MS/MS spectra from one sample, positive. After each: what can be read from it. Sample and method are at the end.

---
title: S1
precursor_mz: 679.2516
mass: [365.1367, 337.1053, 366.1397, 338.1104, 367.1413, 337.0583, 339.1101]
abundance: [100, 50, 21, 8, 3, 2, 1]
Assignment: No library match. Tentative formulas, best first: C40H39O10+ 0.14. Observed at 5.4 min.

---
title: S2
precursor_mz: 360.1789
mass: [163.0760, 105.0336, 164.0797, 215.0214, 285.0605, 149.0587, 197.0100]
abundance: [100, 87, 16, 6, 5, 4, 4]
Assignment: [M+NH4]+ of C20H22O5; best candidate, uncertain: Di(propylene glycol) dibenzoate, CC(COCC(C)OC(=O)c1ccccc1)OC(=O)c1ccccc1. Class: Benzene and substituted derivatives. Observed at 5.4 min.
Annotated peaks: 105.0336 C7H5O+ | 149.0587 C9H9O2+ | 163.0760 C10H11O2+
Ranked candidates for C20H22O5 [M+NH4]+: Di(propylene glycol) dibenzoate, CC(COCC(C)OC(=O)c1ccccc1)OC(=O)c1ccccc1 (62%) | 2-(2-benzoyloxypropoxy)propyl benzoate, CC(COC(=O)c1ccccc1)OCC(C)OC(=O)c1ccccc1 (14%) | 2-(1-benzoyloxypropan-2-yloxy)propyl benzoate, CC(COC(=O)c1ccccc1)OC(C)COC(=O)c1ccccc1 (6%) | 3-(3-benzoyloxypropoxy)propyl benzoate, O=C(OCCCOCCCOC(=O)c1ccccc1)c1ccccc1 (4%) | none of these (14%)

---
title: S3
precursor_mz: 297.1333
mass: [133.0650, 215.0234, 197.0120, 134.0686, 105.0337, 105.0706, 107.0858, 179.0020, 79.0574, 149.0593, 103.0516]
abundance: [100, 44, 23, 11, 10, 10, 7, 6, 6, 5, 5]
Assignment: Likely formula C15H20O6 ([M+H]+, ion C15H21O6+). This scan alone may not settle the call. Observed at 5.5 min.
Annotated peaks: 105.0337 C7H5O+ | 105.0706 C8H9+ | 107.0858 C8H11+ | 133.0650 C9H9O+ | 149.0593 C9H9O2+

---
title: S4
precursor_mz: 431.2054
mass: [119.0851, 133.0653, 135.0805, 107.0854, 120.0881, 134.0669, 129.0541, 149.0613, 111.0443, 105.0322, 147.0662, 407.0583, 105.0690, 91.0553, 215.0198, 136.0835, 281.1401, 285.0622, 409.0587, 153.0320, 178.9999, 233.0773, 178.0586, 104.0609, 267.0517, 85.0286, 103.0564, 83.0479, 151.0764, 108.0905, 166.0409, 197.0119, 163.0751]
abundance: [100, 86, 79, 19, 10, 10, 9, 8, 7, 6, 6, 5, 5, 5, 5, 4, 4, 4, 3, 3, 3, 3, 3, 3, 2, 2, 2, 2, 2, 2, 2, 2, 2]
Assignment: Tentative composition C24H31O7+. Observed at 5.8 min.
Annotated peaks: 91.0553 C7H7+ | 105.0322 C7H5O+ | 105.0690 C8H9+ | 107.0854 C8H11+ | 111.0443 C6H7O2+ | 119.0851 C9H11+ | 129.0541 C6H9O3+ | 133.0653 C9H9O+ | 135.0805 C9H11O+ | 147.0662 C6H11O4+ | 149.0613 C9H9O2+ | 215.0198 C8H7O7+ | 281.1401 C15H21O5+

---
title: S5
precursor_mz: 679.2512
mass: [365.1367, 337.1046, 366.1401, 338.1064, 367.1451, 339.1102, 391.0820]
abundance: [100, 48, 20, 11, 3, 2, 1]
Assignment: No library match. Tentative formulas, best first: C40H39O10+ 0.13. Observed at 5.9 min.

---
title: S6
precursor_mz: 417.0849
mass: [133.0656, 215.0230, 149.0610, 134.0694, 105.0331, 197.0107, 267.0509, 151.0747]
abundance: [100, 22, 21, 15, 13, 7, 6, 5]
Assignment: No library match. Tentative formulas, best first: C21H18KN2O5+ 0.22. Observed at 6.3 min.

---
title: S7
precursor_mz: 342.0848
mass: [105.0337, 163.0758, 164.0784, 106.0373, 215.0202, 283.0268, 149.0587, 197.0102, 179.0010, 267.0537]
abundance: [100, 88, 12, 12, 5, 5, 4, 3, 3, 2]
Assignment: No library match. Tentative formulas, best first: C13H17N3O6P+ 0.28; C14H17ClN3O5+ 0.13. Observed at 6.5 min.

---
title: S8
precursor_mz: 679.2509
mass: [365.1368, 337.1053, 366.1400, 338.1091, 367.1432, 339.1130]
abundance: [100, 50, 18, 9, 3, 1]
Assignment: Likely formula C19H20O5 ([2M+Na]+, ion C38H40NaO10+). Another ion of the same compound would help confirm this. Observed at 6.5 min.

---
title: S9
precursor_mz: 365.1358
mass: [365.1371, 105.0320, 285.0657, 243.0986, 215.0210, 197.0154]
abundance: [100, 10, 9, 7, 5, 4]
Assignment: Tentative composition C20H22NaO5+. This scan alone may not settle the call. Observed at 7.0 min.

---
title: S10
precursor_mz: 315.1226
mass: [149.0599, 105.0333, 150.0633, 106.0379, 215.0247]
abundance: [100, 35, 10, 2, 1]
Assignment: Likely Diethylene glycol dibenzoate, O=C(OCCOCCOC(=O)c1ccccc1)c1ccccc1 or a close isomer (C18H18O5, [M+H]+). Observed at 7.1 min.
Annotated peaks: 105.0333 C7H5O+ | 149.0599 C9H9O2+
Ranked candidates for C18H18O5 [M+H]+: Diethylene glycol dibenzoate, O=C(OCCOCCOC(=O)c1ccccc1)c1ccccc1 (42%) | none of these (58%)

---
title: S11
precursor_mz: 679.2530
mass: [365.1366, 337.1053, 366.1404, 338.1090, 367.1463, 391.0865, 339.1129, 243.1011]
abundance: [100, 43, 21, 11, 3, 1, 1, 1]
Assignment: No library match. Tentative formulas, best first: C40H39O10+ 0.16. Observed at 7.1 min.

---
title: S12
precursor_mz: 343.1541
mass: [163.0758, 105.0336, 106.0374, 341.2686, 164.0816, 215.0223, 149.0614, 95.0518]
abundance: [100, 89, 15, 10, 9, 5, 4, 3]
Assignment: [M+H]+ of C20H22O5; best candidate, uncertain: Di(propylene glycol) dibenzoate, CC(COCC(C)OC(=O)c1ccccc1)OC(=O)c1ccccc1. Class: Benzene and substituted derivatives. Observed at 7.3 min.
Annotated peaks: 105.0336 C7H5O+ | 149.0614 C9H9O2+ | 163.0758 C10H11O2+
Ranked candidates for C20H22O5 [M+H]+: Di(propylene glycol) dibenzoate, CC(COCC(C)OC(=O)c1ccccc1)OC(=O)c1ccccc1 (60%) | 2-(2-benzoyloxypropoxy)propyl benzoate, CC(COC(=O)c1ccccc1)OCC(C)OC(=O)c1ccccc1 (11%) | 3-(3-benzoyloxypropoxy)propyl benzoate, O=C(OCCCOCCCOC(=O)c1ccccc1)c1ccccc1 (10%) | 2-(1-benzoyloxypropan-2-yloxy)propyl benzoate, CC(COC(=O)c1ccccc1)OC(C)COC(=O)c1ccccc1 (9%) | none of these (10%)

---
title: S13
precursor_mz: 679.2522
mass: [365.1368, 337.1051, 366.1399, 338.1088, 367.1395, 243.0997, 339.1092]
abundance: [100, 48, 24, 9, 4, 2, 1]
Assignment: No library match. Tentative formulas, best first: C40H39O10+ 0.16. Observed at 7.6 min.

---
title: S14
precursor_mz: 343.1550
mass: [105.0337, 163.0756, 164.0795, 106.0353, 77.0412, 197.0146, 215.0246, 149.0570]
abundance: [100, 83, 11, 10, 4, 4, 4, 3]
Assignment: [M+H]+ of C20H22O5; best candidate, uncertain: Di(propylene glycol) dibenzoate, CC(COCC(C)OC(=O)c1ccccc1)OC(=O)c1ccccc1. Observed at 7.6 min.
Annotated peaks: 105.0337 C7H5O+ | 163.0756 C10H11O2+
Ranked candidates for C20H22O5 [M+H]+: Di(propylene glycol) dibenzoate, CC(COCC(C)OC(=O)c1ccccc1)OC(=O)c1ccccc1 (60%) | 2-(2-benzoyloxypropoxy)propyl benzoate, CC(COC(=O)c1ccccc1)OCC(C)OC(=O)c1ccccc1 (11%) | 3-(3-benzoyloxypropoxy)propyl benzoate, O=C(OCCCOCCCOC(=O)c1ccccc1)c1ccccc1 (10%) | 2-(1-benzoyloxypropan-2-yloxy)propyl benzoate, CC(COC(=O)c1ccccc1)OC(C)COC(=O)c1ccccc1 (9%) | none of these (10%)

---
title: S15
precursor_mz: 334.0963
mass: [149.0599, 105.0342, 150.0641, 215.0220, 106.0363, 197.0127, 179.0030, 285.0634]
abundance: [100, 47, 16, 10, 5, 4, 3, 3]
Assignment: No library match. Tentative formulas, best first: C15H17N3O4P+ 0.08. Observed at 7.7 min.

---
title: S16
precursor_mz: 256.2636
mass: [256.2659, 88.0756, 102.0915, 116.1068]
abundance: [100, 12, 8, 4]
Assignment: Likely Palmitamide, CCCCCCCCCCCCCCCC(N)=O or a close isomer (C16H33NO, [M+H]+). Observed at 7.8 min.
Annotated peaks: 88.0756 C4H10NO+ | 102.0915 C5H12NO+ | 116.1068 C6H14NO+ | 256.2659 precursor
Ranked candidates for C16H33NO [M+H]+: Palmitamide, CCCCCCCCCCCCCCCC(N)=O (77%) | none of these (23%)

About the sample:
Mass spectrometer: maXis
Study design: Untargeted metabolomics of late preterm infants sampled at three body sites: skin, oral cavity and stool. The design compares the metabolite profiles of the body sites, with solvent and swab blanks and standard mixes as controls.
Method: C18 RP-UPLC maXis Impact positive mode
Run type: blank
Keywords: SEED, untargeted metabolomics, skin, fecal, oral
